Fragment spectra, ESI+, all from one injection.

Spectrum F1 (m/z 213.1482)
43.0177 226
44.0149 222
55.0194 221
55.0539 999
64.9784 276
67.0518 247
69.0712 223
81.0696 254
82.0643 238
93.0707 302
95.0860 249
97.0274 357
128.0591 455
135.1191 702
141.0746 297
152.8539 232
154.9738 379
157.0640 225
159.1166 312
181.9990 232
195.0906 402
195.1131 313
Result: Ion formula C12H21O3+; adduct and structure open. Some main peaks are unassigned, so the spectrum may be mixed.

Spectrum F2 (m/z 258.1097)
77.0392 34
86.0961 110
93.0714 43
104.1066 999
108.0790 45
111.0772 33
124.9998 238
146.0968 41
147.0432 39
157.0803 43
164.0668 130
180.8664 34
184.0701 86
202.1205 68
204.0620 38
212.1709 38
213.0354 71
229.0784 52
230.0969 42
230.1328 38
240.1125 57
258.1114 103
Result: Tentative composition C8H21NO6P+. Class: Glycerophospholipids.
Annotated peaks: 86.0961: C5H12N+ | 104.1066: C5H14NO+ | 124.9998: C2H6O4P+ | 258.1114: C8H21NO6P+ (precursor)

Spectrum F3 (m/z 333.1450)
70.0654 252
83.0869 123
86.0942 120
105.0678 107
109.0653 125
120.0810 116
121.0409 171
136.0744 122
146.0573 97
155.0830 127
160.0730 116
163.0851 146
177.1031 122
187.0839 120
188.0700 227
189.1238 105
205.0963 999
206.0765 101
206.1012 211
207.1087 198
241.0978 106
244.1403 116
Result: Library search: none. No formula scored well. By mass alone: 120.0810 C8H10N+, 70.0654 C4H8N+. Commonly read as 70.0654 (proline immonium), though other structures fit.

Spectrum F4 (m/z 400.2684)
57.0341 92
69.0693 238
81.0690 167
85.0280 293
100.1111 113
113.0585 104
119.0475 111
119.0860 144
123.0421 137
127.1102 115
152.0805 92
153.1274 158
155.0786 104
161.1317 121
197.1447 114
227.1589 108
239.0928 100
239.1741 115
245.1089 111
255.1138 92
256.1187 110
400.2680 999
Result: Tentative composition C21H38NO6+.

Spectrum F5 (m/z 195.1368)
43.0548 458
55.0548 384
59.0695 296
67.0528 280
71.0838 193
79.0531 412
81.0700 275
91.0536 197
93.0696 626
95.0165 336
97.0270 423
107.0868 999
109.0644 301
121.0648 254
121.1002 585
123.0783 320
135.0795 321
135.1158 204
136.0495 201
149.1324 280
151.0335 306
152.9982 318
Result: Tentative composition C12H19O2+. Another ion of the same compound would help confirm this.

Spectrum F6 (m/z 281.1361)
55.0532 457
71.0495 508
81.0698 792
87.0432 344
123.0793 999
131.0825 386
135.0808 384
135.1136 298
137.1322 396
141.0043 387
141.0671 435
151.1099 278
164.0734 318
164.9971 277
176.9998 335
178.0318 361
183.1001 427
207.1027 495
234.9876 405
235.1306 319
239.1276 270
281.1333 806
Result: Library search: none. No formula scored well. Mass differences fit CH2O2 to 235.1306. By mass alone: 137.1322 C10H17+, 87.0432 C4H7O2+, 81.0698 C6H9+, 71.0495 C4H7O+.

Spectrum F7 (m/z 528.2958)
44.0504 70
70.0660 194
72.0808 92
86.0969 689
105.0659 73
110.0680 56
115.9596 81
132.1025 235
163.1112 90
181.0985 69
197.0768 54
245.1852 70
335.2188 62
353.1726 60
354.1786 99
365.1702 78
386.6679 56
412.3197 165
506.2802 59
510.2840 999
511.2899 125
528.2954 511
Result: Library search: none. No formula scored well. Mass differences fit H2O to 510.2840. By mass alone: 163.1112 C11H15O+, 105.0659 C3H9N2O2+, 86.0969 C5H12N+, 72.0808 C4H10N+. Commonly read as 86.0969 (leucine or isoleucine immonium), though other structures fit.

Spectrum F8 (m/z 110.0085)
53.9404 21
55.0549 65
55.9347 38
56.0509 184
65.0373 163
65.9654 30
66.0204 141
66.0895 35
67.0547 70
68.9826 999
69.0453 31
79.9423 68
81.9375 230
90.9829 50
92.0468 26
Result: Reads as inorganic or metal-containing ion.

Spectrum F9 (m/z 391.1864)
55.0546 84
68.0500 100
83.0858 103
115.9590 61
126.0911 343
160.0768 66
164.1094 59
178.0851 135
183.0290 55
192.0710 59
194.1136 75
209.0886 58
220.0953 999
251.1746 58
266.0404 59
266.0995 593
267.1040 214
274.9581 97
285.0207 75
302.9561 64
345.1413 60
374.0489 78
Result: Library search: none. No formula scored well. By mass alone: 126.0911 C7H12NO+, 83.0858 C6H11+, 55.0546 C4H7+.

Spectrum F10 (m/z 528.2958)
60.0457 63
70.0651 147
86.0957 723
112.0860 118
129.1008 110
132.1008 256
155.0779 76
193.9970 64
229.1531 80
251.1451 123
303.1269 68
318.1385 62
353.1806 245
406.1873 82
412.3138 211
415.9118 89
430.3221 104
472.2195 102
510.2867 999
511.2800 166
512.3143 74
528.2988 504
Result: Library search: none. No formula scored well. By mass alone: 86.0957 C5H12N+, 70.0651 C4H8N+. Commonly read as 86.0957 (leucine or isoleucine immonium), though other structures fit.

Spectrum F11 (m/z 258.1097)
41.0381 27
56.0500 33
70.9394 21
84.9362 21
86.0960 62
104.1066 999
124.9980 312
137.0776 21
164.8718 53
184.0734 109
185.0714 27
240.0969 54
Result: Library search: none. No formula scored well. By mass alone: 104.1066 C5H14NO+, 86.0960 C5H12N+. Commonly read as 104.1066 (choline), though other structures fit.

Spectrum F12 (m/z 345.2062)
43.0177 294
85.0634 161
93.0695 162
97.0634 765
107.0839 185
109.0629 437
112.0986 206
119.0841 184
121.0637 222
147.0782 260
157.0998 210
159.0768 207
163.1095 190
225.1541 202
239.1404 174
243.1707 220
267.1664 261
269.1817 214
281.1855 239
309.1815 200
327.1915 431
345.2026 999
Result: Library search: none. No formula scored well. By mass alone: 93.0695 C7H9+, 43.0177 C2H3O+.

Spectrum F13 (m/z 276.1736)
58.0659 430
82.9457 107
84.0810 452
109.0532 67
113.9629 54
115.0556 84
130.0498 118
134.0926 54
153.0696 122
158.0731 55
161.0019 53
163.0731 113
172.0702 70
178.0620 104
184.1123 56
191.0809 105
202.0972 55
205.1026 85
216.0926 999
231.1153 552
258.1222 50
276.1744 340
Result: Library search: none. No formula scored well. Mass differences fit C2H7N to 231.1153. By mass alone: 84.0810 C5H10N+. Commonly read as 84.0810 (lysine or pipecolate immonium), though other structures fit.

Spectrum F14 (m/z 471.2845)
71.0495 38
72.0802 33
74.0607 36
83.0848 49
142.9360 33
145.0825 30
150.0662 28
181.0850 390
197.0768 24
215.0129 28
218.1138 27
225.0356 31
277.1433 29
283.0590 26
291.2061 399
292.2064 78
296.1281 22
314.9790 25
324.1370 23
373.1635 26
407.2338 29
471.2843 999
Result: Tentative composition C27H39N2O5+.
Annotated peaks: 71.0495: C4H7O+ | 72.0802: C4H10N+ | 74.0607: C3H8NO+ | 83.0848: C6H11+ | 181.0850: C10H13O3+ | 277.1433: C16H21O4+ | 291.2061: C17H27N2O2+ | 292.2064: C21H26N+ | 296.1281: C18H18NO3+ | 471.2843: C27H39N2O5+ (precursor)

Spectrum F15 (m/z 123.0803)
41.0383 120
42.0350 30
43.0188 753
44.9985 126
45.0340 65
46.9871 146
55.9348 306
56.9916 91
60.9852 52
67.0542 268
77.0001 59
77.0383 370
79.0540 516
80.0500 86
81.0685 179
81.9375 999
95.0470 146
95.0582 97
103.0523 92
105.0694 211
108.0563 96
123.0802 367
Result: Tentative composition C8H11O+. The call may need more than this one scan.

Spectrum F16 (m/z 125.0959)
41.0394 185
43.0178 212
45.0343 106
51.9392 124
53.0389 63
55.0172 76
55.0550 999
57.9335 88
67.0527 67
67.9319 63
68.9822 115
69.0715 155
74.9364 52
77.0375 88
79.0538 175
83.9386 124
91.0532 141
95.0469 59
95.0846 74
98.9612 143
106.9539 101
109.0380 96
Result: Likely formula C8H12O ([M+H]+, ion C8H13O+). A better scan would help confirm this.
Ranked candidates for C8H12O [M+H]+: 2,4-Octadienal, CCCC=CC=CC=O, p=0.22 | 5,7-octadienal, C=CC=CCCCC=O, p=0.05 | 2-ethenyl-2-ethylcyclobutan-1-one, C=CC1(CC)CCC1=O, p=0.05 | other, p=0.68
Annotated peaks: 41.0394: C3H5+ (C5H8O lost) | 43.0178: C2H3O+ (C6H10 lost) | 45.0343: C2H5O+ (C6H8 lost) | 53.0389: C4H5+ (C4H8O lost) | 55.0172: C3H3O+ (C5H10 lost) | 55.0550: C4H7+ (C4H6O lost) | 77.0375: C6H5+ (C2H8O lost) | 79.0538: C6H7+ (C2H6O lost) | 91.0532: C7H7+ (CH6O lost) | 95.0846: C7H11+ (CH2O lost)

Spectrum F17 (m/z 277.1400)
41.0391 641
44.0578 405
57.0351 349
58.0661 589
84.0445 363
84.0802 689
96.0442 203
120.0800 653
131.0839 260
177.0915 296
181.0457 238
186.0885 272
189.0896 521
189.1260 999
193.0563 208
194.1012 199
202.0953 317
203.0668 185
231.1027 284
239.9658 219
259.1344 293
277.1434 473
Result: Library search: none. No formula scored well. By mass alone: 120.0800 C8H10N+, 96.0442 C5H6NO+, 84.0802 C5H10N+, 84.0445 C4H6NO+, 41.0391 C3H5+. Commonly read as 120.0800 (phenylalanine immonium), 84.0802 (lysine or pipecolate immonium), 84.0445 (glutamate or glutamine fragment), though other structures fit.

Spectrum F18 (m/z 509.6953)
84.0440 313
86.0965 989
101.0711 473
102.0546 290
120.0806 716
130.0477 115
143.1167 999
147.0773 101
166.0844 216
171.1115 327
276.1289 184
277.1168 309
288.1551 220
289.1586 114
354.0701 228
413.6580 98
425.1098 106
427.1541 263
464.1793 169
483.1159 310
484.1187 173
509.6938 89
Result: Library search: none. No formula scored well. By mass alone: 120.0806 C8H10N+, 102.0546 C4H8NO2+, 101.0711 C4H9N2O+, 86.0965 C5H12N+, 84.0440 C4H6NO+. Commonly read as 120.0806 (phenylalanine immonium), 86.0965 (leucine or isoleucine immonium), 84.0440 (glutamate or glutamine fragment), though other structures fit.

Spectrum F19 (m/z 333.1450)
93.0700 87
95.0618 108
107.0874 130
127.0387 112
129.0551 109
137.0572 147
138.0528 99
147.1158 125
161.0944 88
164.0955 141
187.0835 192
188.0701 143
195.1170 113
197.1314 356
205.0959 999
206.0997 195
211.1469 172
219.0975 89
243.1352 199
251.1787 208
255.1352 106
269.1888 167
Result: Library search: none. No formula scored well. By mass alone: 147.1158 C11H15+, 127.0387 C6H7O3+, 93.0700 C7H9+.

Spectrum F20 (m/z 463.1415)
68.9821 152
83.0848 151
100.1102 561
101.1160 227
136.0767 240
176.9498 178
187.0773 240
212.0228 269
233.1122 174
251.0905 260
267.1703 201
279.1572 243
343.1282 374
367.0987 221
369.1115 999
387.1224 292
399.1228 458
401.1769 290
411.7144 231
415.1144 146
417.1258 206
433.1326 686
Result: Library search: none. No formula scored well. By mass alone: 83.0848 C6H11+.

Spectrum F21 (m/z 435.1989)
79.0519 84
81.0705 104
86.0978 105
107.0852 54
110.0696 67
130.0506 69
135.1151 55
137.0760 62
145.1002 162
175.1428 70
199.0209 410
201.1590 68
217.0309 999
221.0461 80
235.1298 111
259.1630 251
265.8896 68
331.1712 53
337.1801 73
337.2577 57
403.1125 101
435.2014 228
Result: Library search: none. No formula scored well. By mass alone: 145.1002 C11H13+, 107.0852 C8H11+.

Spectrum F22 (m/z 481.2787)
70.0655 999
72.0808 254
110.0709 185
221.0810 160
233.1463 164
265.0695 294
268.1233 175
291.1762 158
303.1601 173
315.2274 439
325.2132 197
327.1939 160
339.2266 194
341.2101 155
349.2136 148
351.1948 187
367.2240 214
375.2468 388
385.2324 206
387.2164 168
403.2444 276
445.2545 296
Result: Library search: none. No formula scored well. By mass alone: 110.0709 C5H8N3+, 72.0808 C4H10N+, 70.0655 C4H8N+. Commonly read as 110.0709 (histidine immonium), 70.0655 (proline immonium), though other structures fit.

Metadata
Source: Homo sapiens
MS platform: 6545 Q-TOF LC/MS
Study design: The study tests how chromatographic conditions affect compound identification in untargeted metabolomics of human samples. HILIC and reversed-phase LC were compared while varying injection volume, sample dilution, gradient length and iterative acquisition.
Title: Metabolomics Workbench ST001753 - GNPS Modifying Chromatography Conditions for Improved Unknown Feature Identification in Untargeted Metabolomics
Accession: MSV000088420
